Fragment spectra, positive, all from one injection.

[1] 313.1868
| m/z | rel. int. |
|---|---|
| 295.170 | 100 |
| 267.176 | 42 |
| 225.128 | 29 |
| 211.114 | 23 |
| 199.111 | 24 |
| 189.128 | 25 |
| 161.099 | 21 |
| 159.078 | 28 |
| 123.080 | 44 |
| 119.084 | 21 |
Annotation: Formula: undetermined. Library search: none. Elutes at 6.3 min.

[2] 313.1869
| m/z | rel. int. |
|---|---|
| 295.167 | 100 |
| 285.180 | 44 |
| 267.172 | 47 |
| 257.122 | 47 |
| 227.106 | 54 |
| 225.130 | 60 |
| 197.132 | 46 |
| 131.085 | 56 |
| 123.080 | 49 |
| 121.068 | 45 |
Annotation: Precursor loses C4H8 to 257.122. Formula: undetermined. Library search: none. Elutes at 6.4 min.

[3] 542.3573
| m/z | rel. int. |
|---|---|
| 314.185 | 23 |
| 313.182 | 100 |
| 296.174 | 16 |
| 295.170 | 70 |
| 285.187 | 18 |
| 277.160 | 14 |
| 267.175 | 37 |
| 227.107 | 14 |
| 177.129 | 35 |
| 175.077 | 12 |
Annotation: Tentative formulas, best first: C31H48N3O5+ 0.11. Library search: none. Elutes at 6.4 min.

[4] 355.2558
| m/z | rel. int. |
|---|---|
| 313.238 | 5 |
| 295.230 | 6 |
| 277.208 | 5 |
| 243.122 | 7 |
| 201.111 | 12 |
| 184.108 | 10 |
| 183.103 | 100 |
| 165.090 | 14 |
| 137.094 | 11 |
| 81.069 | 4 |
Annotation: Tentative formulas, best first: C19H35N2O4+ 0.33. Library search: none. Elutes at 6.6 min.

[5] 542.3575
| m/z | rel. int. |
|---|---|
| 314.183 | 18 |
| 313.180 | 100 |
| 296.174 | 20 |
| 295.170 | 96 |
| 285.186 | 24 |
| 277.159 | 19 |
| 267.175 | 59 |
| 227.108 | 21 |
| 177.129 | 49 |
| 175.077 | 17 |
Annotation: Tentative formulas, best first: C29H53NO6P+ 0.16. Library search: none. Elutes at 6.6 min.

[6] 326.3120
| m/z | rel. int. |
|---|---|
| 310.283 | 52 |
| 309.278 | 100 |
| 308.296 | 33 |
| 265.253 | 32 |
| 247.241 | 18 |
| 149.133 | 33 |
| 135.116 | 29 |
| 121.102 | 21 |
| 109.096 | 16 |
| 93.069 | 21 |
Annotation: Low-mass fragments fit 121.102 C9H13+. Formula: undetermined. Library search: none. Elutes at 6.6 min.

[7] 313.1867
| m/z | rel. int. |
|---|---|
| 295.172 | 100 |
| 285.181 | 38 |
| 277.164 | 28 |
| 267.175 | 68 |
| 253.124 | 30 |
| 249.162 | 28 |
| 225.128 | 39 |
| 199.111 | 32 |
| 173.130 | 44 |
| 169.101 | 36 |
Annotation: Precursor loses 2 H2O to 277.164. Formula: undetermined. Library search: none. Elutes at 6.7 min.

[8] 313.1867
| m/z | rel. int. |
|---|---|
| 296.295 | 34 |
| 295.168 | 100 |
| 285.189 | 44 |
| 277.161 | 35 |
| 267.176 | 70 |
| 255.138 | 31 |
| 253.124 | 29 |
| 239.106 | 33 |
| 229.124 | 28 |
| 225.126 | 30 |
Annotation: Formula: undetermined. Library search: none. Elutes at 6.7 min.

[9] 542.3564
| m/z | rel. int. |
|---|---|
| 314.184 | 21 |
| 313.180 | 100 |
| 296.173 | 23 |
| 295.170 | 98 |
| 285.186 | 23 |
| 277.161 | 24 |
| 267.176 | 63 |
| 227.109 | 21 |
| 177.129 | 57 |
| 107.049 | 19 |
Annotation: Tentative formulas, best first: C31H48N3O5+ 0.08. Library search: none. Elutes at 6.7 min.

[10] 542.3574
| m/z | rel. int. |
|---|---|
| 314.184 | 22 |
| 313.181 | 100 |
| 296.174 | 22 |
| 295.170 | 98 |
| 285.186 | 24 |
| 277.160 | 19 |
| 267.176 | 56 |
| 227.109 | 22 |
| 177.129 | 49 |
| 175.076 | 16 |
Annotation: Tentative formulas, best first: C29H53NO6P+ 0.13. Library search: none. Elutes at 6.8 min.

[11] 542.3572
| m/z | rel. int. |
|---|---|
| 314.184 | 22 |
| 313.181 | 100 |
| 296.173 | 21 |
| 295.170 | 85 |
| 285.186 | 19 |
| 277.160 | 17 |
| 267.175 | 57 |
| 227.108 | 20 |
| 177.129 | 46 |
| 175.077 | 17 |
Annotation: Tentative formulas, best first: C29H53NO6P+ 0.14. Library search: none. Elutes at 6.8 min.

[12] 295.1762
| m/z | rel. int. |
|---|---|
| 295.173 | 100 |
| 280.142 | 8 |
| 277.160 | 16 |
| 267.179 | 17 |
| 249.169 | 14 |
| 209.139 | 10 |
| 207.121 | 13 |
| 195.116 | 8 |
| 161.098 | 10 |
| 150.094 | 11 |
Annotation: Precursor loses CO to 267.179, CH2O2 to 249.169. Formula: undetermined. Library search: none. Elutes at 6.8 min.

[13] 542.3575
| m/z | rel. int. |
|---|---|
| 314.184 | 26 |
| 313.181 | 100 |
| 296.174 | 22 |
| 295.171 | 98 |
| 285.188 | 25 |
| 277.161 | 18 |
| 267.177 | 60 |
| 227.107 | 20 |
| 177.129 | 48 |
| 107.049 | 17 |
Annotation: Tentative formulas, best first: C29H53NO6P+ 0.13. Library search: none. Elutes at 6.8 min.

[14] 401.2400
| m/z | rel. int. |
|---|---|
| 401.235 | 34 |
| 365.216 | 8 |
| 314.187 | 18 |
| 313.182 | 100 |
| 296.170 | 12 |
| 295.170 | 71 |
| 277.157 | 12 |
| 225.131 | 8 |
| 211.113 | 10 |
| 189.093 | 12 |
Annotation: Probably not a sample metabolite as such: calcium adduct ion, CaC18H39N3O2S+. Elutes at 6.8 min.

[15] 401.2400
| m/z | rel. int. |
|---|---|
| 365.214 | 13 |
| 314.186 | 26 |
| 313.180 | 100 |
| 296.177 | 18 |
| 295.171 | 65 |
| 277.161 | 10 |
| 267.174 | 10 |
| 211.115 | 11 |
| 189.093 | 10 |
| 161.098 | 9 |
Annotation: Probably not a sample metabolite as such: calcium adduct ion, CaC18H39N3O2S+. Elutes at 6.9 min.

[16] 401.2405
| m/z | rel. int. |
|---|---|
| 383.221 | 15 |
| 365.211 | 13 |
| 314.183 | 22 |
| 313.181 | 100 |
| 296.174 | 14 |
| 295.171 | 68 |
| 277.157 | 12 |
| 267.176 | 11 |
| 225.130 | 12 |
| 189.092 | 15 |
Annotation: Probably not a sample metabolite as such: calcium adduct ion, CaC18H39N3O2S+. Elutes at 6.9 min.

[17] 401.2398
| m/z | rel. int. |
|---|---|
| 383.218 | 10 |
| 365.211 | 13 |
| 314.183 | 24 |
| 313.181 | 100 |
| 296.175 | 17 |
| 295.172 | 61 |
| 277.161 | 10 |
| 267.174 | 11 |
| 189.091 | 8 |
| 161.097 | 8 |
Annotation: Probably not a sample metabolite as such: calcium adduct ion, CaC18H39N3O2S+. Elutes at 6.9 min.

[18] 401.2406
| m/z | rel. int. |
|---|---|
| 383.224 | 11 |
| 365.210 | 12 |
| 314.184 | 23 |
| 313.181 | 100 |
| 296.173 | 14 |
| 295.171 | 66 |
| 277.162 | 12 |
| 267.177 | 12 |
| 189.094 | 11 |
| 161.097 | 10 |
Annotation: Probably not a sample metabolite as such: calcium adduct ion, CaC18H39N3O2S+. Elutes at 6.9 min.

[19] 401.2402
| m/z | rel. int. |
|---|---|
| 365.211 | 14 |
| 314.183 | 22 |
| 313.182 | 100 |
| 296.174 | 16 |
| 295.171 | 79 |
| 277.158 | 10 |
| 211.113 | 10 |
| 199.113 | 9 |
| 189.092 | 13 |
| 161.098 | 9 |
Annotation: Probably not a sample metabolite as such: calcium adduct ion, CaC18H39N3O2S+. Elutes at 6.9 min.

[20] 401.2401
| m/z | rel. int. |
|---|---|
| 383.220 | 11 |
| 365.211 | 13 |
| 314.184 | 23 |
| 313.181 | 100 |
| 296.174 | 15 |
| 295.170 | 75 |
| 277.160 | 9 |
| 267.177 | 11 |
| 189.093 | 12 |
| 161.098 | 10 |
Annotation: Probably not a sample metabolite as such: calcium adduct ion, CaC18H39N3O2S+. Elutes at 6.9 min.

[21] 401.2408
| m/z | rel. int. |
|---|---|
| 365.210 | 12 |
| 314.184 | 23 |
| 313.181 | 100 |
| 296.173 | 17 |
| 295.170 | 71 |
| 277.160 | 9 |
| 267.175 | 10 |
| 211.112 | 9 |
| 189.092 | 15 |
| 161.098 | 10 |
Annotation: Probably not a sample metabolite as such: calcium adduct ion, CaC18H39N3O2S+. Elutes at 6.9 min.

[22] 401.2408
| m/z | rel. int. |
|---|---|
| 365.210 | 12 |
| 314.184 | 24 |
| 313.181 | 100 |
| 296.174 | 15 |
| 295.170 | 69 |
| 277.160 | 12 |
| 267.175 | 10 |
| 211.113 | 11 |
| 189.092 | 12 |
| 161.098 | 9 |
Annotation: Probably not a sample metabolite as such: calcium adduct ion, CaC18H39N3O2S+. Elutes at 7.0 min.

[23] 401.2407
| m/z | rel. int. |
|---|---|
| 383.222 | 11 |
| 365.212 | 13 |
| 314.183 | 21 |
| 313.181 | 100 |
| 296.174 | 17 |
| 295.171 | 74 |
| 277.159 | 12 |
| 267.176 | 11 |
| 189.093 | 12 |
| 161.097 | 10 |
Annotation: Probably not a sample metabolite as such: calcium adduct ion, CaC18H39N3O2S+. Elutes at 7.0 min.

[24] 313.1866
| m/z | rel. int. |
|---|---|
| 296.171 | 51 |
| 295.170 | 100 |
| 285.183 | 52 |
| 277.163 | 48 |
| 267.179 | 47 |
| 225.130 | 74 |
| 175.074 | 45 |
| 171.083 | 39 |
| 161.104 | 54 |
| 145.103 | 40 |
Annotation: Precursor loses 2 H2O to 277.163, CH2O2 to 267.179. Formula: undetermined. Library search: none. Elutes at 7.0 min.

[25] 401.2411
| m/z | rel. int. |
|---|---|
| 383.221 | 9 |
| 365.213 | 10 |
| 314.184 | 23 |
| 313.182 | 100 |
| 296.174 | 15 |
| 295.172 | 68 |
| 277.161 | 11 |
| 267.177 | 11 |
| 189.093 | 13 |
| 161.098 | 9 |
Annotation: Probably not a sample metabolite as such: calcium adduct ion, CaC18H39N3O2S+. Elutes at 7.0 min.

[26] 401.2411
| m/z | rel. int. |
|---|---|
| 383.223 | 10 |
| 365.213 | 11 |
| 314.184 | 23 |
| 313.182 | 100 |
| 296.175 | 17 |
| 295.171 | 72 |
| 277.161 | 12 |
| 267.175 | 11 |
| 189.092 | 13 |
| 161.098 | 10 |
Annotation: Probably not a sample metabolite as such: calcium adduct ion, CaC18H39N3O2S+. Elutes at 7.0 min.

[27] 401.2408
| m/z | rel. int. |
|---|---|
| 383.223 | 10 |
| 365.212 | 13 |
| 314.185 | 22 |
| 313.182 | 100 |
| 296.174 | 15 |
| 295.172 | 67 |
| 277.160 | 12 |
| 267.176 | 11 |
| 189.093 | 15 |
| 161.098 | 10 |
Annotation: Probably not a sample metabolite as such: calcium adduct ion, CaC18H39N3O2S+. Elutes at 7.0 min.

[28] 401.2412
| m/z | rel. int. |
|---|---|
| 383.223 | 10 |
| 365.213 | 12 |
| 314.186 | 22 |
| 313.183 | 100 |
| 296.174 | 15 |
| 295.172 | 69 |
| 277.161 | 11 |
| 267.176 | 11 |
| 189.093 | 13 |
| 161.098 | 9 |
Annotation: Probably not a sample metabolite as such: calcium adduct ion, CaC18H39N3O2S+. Elutes at 7.0 min.

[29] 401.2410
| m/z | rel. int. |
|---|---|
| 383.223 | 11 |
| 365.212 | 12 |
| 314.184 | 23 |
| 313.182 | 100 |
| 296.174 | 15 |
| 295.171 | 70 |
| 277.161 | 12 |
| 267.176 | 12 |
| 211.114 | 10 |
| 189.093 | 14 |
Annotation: Probably not a sample metabolite as such: calcium adduct ion, CaC18H39N3O2S+. Elutes at 7.1 min.

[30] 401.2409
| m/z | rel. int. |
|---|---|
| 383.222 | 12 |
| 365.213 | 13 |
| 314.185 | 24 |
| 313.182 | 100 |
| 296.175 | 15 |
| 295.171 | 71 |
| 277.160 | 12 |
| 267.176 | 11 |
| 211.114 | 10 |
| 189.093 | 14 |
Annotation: Probably not a sample metabolite as such: calcium adduct ion, CaC18H39N3O2S+. Elutes at 7.1 min.

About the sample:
Source: Euphorbia amygdaloides
Instrument: Maxis II q-TOF
Preparation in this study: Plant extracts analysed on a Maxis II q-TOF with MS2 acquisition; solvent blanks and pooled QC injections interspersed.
Material: stem
Data set: Various plant parts
Repository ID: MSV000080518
